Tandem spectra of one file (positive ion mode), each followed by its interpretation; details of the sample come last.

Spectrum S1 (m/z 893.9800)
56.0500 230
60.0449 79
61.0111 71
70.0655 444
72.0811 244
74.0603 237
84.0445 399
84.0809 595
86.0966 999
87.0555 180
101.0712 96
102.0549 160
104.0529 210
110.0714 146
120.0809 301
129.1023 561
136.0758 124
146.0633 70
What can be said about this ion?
By mass alone: 136.0758 C8H10NO+, 129.1023 C6H13N2O+, 120.0809 C8H10N+, 110.0714 C5H8N3+, 102.0549 C4H8NO2+, 101.0712 C4H9N2O+, 87.0555 C3H7N2O+, 86.0966 C5H12N+, 84.0809 C5H10N+, 84.0445 C4H6NO+, 74.0603 C3H8NO+, 72.0811 C4H10N+, 70.0655 C4H8N+, 60.0449 C2H6NO+, 56.0500 C3H6N+. No confident formula. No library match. It comes off at 4.6 min.

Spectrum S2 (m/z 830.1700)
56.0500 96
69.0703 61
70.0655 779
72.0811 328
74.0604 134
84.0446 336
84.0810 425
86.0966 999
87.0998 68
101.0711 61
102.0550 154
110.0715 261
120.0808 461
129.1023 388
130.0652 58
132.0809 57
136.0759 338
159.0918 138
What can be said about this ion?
By mass alone: 159.0918 C10H11N2+, 136.0759 C8H10NO+, 132.0809 C9H10N+, 130.0652 C9H8N+, 129.1023 C6H13N2O+, 120.0808 C8H10N+, 110.0715 C5H8N3+, 102.0550 C4H8NO2+, 101.0711 C4H9N2O+, 86.0966 C5H12N+, 84.0810 C5H10N+, 84.0446 C4H6NO+, 74.0604 C3H8NO+, 72.0811 C4H10N+, 70.0655 C4H8N+, 69.0703 C5H9+, 56.0500 C3H6N+. No confident formula. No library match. It comes off at 4.5 min.

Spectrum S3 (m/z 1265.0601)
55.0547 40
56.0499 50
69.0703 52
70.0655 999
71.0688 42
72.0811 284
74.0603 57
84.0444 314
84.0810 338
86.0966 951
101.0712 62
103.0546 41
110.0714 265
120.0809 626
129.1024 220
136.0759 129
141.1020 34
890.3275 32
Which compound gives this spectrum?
By mass alone: 136.0759 C8H10NO+, 129.1024 C6H13N2O+, 120.0809 C8H10N+, 110.0714 C5H8N3+, 101.0712 C4H9N2O+, 86.0966 C5H12N+, 84.0810 C5H10N+, 84.0444 C4H6NO+, 74.0603 C3H8NO+, 72.0811 C4H10N+, 70.0655 C4H8N+, 69.0703 C5H9+. No confident formula. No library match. It comes off at 4.6 min.

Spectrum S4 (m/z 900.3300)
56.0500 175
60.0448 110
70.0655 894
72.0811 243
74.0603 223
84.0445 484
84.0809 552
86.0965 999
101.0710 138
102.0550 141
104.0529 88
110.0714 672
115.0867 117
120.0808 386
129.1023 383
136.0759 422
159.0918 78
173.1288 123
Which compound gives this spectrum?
By mass alone: 173.1288 C8H17N2O2+, 159.0918 C10H11N2+, 136.0759 C8H10NO+, 129.1023 C6H13N2O+, 120.0808 C8H10N+, 115.0867 C5H11N2O+, 110.0714 C5H8N3+, 102.0550 C4H8NO2+, 101.0710 C4H9N2O+, 86.0965 C5H12N+, 84.0809 C5H10N+, 84.0445 C4H6NO+, 74.0603 C3H8NO+, 72.0811 C4H10N+, 70.0655 C4H8N+, 60.0448 C2H6NO+, 56.0500 C3H6N+. No confident formula. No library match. It comes off at 4.6 min.

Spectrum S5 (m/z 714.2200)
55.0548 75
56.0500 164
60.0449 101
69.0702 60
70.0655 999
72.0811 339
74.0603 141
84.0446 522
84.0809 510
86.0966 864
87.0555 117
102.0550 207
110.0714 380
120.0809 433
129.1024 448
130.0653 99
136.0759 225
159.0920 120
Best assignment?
By mass alone: 159.0920 C10H11N2+, 136.0759 C8H10NO+, 130.0653 C9H8N+, 129.1024 C6H13N2O+, 120.0809 C8H10N+, 110.0714 C5H8N3+, 102.0550 C4H8NO2+, 87.0555 C3H7N2O+, 86.0966 C5H12N+, 84.0809 C5H10N+, 84.0446 C4H6NO+, 74.0603 C3H8NO+, 72.0811 C4H10N+, 70.0655 C4H8N+, 69.0702 C5H9+, 60.0449 C2H6NO+, 56.0500 C3H6N+, 55.0548 C4H7+. Ranked ion formulas (unconfirmed): C26H40N3O20+ (98% of fragment height). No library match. It comes off at 4.5 min.

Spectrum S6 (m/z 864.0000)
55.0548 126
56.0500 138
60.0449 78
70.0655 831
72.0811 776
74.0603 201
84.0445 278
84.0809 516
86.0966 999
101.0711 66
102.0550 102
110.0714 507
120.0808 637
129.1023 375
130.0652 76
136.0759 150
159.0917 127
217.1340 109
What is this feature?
By mass alone: 159.0917 C10H11N2+, 136.0759 C8H10NO+, 130.0652 C9H8N+, 129.1023 C6H13N2O+, 120.0808 C8H10N+, 110.0714 C5H8N3+, 102.0550 C4H8NO2+, 101.0711 C4H9N2O+, 86.0966 C5H12N+, 84.0809 C5H10N+, 84.0445 C4H6NO+, 74.0603 C3H8NO+, 72.0811 C4H10N+, 70.0655 C4H8N+, 60.0449 C2H6NO+, 56.0500 C3H6N+, 55.0548 C4H7+. No confident formula. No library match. It comes off at 4.5 min.

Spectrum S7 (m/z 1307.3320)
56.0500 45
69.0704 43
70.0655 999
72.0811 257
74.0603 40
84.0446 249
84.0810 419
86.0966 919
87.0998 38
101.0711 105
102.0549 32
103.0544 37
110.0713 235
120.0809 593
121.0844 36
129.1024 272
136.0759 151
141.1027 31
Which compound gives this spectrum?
By mass alone: 136.0759 C8H10NO+, 129.1024 C6H13N2O+, 120.0809 C8H10N+, 110.0713 C5H8N3+, 101.0711 C4H9N2O+, 86.0966 C5H12N+, 84.0810 C5H10N+, 84.0446 C4H6NO+, 72.0811 C4H10N+, 70.0655 C4H8N+. No confident formula. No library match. It comes off at 4.5 min.

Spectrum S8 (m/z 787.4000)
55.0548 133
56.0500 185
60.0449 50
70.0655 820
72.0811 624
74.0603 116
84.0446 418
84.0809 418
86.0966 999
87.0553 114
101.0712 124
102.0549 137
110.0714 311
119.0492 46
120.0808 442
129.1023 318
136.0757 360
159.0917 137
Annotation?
By mass alone: 159.0917 C10H11N2+, 136.0757 C8H10NO+, 129.1023 C6H13N2O+, 120.0808 C8H10N+, 110.0714 C5H8N3+, 102.0549 C4H8NO2+, 101.0712 C4H9N2O+, 87.0553 C3H7N2O+, 86.0966 C5H12N+, 84.0809 C5H10N+, 84.0446 C4H6NO+, 74.0603 C3H8NO+, 72.0811 C4H10N+, 70.0655 C4H8N+, 56.0500 C3H6N+, 55.0548 C4H7+. No confident formula. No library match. It comes off at 4.7 min.

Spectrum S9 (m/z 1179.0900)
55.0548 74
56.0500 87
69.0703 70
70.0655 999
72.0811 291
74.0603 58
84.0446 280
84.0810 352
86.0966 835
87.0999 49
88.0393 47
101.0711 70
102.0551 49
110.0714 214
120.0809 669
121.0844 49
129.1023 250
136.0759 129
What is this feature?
By mass alone: 136.0759 C8H10NO+, 129.1023 C6H13N2O+, 120.0809 C8H10N+, 110.0714 C5H8N3+, 101.0711 C4H9N2O+, 86.0966 C5H12N+, 84.0810 C5H10N+, 84.0446 C4H6NO+, 74.0603 C3H8NO+, 72.0811 C4H10N+, 70.0655 C4H8N+, 69.0703 C5H9+, 56.0500 C3H6N+, 55.0548 C4H7+. No confident formula. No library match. It comes off at 4.5 min.

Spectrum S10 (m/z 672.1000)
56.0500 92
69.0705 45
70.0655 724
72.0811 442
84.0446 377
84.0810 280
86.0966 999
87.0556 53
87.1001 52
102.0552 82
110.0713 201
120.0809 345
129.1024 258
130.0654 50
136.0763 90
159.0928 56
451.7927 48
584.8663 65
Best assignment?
By mass alone: 136.0763 C8H10NO+, 129.1024 C6H13N2O+, 120.0809 C8H10N+, 110.0713 C5H8N3+, 102.0552 C4H8NO2+, 87.0556 C3H7N2O+, 86.0966 C5H12N+, 84.0810 C5H10N+, 84.0446 C4H6NO+, 72.0811 C4H10N+, 70.0655 C4H8N+, 56.0500 C3H6N+. No confident formula. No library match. It comes off at 4.7 min.

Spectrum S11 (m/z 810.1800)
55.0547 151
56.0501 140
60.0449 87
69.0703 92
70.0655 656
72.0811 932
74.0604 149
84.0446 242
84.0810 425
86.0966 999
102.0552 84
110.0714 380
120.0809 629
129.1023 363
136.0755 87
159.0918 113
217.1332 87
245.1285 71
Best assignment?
By mass alone: 159.0918 C10H11N2+, 129.1023 C6H13N2O+, 120.0809 C8H10N+, 110.0714 C5H8N3+, 102.0552 C4H8NO2+, 86.0966 C5H12N+, 84.0810 C5H10N+, 84.0446 C4H6NO+, 74.0604 C3H8NO+, 72.0811 C4H10N+, 70.0655 C4H8N+, 69.0703 C5H9+, 60.0449 C2H6NO+, 56.0501 C3H6N+, 55.0547 C4H7+. No confident formula. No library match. It comes off at 4.5 min.

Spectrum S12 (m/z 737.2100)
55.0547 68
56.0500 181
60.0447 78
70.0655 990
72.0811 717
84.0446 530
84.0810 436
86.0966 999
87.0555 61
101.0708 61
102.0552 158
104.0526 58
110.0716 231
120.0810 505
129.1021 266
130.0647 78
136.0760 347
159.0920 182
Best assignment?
By mass alone: 159.0920 C10H11N2+, 136.0760 C8H10NO+, 130.0647 C9H8N+, 120.0810 C8H10N+, 102.0552 C4H8NO2+, 101.0708 C4H9N2O+, 87.0555 C3H7N2O+, 86.0966 C5H12N+, 84.0810 C5H10N+, 84.0446 C4H6NO+, 72.0811 C4H10N+, 70.0655 C4H8N+, 60.0447 C2H6NO+, 56.0500 C3H6N+, 55.0547 C4H7+. No confident formula. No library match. It comes off at 4.7 min.

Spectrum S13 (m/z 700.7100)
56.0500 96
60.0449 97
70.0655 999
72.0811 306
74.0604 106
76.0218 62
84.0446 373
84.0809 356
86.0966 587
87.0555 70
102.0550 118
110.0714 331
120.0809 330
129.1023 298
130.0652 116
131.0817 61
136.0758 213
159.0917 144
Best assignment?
By mass alone: 159.0917 C10H11N2+, 136.0758 C8H10NO+, 131.0817 C5H11N2O2+, 130.0652 C9H8N+, 129.1023 C6H13N2O+, 120.0809 C8H10N+, 110.0714 C5H8N3+, 102.0550 C4H8NO2+, 87.0555 C3H7N2O+, 86.0966 C5H12N+, 84.0809 C5H10N+, 84.0446 C4H6NO+, 74.0604 C3H8NO+, 72.0811 C4H10N+, 70.0655 C4H8N+, 60.0449 C2H6NO+, 56.0500 C3H6N+. No confident formula. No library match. It comes off at 4.5 min.

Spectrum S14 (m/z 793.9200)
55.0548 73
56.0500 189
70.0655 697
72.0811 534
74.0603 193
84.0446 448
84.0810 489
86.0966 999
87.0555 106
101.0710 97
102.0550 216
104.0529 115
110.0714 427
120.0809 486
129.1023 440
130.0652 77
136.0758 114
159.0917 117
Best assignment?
By mass alone: 159.0917 C10H11N2+, 136.0758 C8H10NO+, 130.0652 C9H8N+, 129.1023 C6H13N2O+, 120.0809 C8H10N+, 110.0714 C5H8N3+, 102.0550 C4H8NO2+, 101.0710 C4H9N2O+, 87.0555 C3H7N2O+, 86.0966 C5H12N+, 84.0810 C5H10N+, 84.0446 C4H6NO+, 74.0603 C3H8NO+, 72.0811 C4H10N+, 70.0655 C4H8N+, 56.0500 C3H6N+, 55.0548 C4H7+. No confident formula. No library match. It comes off at 4.4 min.

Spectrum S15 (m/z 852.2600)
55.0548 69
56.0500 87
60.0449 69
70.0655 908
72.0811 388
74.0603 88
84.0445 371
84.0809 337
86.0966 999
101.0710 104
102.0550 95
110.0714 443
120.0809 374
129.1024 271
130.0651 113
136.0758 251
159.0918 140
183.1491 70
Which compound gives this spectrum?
By mass alone: 159.0918 C10H11N2+, 136.0758 C8H10NO+, 130.0651 C9H8N+, 129.1024 C6H13N2O+, 120.0809 C8H10N+, 110.0714 C5H8N3+, 102.0550 C4H8NO2+, 101.0710 C4H9N2O+, 86.0966 C5H12N+, 84.0809 C5H10N+, 84.0445 C4H6NO+, 74.0603 C3H8NO+, 72.0811 C4H10N+, 70.0655 C4H8N+, 60.0449 C2H6NO+, 56.0500 C3H6N+, 55.0548 C4H7+. No confident formula. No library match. It comes off at 4.6 min.

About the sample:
Source: Mus musculus
MS platform: Q Exactive
Preparation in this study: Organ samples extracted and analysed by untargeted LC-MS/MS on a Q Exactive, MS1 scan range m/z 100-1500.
Sample metadata: sex: female; material: liver
Study: ABX 3D Mouse Plates 22-28
Tags: 3DMouse
Accession: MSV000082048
